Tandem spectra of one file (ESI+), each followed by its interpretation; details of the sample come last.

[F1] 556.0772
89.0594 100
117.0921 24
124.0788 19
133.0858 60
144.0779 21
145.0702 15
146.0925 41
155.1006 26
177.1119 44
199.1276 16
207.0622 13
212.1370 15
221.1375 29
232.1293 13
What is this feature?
By mass alone: 146.0925 C5H12N3O2+, 133.0858 C6H13O3+, 89.0594 C4H9O2+. No confident formula. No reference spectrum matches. Elutes at 4.0 min.

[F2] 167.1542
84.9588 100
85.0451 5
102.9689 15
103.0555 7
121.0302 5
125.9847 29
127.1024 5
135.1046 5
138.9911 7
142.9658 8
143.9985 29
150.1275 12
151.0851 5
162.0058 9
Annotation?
Composition C10H19N2+; not identified further. This scan alone may not settle the call. Much of the strong signal is not assigned to this ion. Elutes at 2.5 min.

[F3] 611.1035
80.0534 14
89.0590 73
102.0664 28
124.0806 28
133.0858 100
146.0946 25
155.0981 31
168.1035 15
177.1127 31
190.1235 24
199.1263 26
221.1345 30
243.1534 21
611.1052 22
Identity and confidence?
By mass alone: 133.0858 C6H13O3+, 102.0664 C3H8N3O+. No confident formula. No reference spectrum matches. Elutes at 4.0 min.

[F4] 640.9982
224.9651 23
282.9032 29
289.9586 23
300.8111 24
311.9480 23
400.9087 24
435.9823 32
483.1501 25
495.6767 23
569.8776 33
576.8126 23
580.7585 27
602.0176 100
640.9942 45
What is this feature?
Likely inorganic or metal-containing ion. Estimated probability 0.65. Elutes at 3.1 min.

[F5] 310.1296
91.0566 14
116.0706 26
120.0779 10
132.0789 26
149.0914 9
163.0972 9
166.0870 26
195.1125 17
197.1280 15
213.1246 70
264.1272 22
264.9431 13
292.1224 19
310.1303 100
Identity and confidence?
By mass alone: 116.0706 C5H10NO2+. No confident formula. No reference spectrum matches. Elutes at 0.5 min.

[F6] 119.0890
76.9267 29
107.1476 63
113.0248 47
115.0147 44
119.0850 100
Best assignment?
Likely formula C6H14S ([M+H]+, ion C6H15S+). Elutes at 1.2 min.

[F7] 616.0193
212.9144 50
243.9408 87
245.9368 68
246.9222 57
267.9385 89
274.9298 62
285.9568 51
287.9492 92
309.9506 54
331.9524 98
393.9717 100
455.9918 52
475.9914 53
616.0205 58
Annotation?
Likely inorganic or metal-containing ion. Estimated probability 0.65. Elutes at 3.8 min.

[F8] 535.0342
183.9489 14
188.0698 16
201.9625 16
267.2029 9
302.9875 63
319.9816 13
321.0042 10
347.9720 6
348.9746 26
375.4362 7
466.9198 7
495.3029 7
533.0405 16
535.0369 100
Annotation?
Likely inorganic or metal-containing ion. Estimated probability 0.65. Elutes at 3.6 min.

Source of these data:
Source: Homo sapiens
MS platform: impact
Preparation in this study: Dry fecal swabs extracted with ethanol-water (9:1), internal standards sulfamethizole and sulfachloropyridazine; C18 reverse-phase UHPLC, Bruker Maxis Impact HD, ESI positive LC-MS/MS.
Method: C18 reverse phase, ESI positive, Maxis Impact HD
Material: feces
Clinical group: healthy
Time: day 2
Extract: ethanol-water (9:1)
Title: Malawi Legume Study
Tags: Stool, metabolomics
Accession: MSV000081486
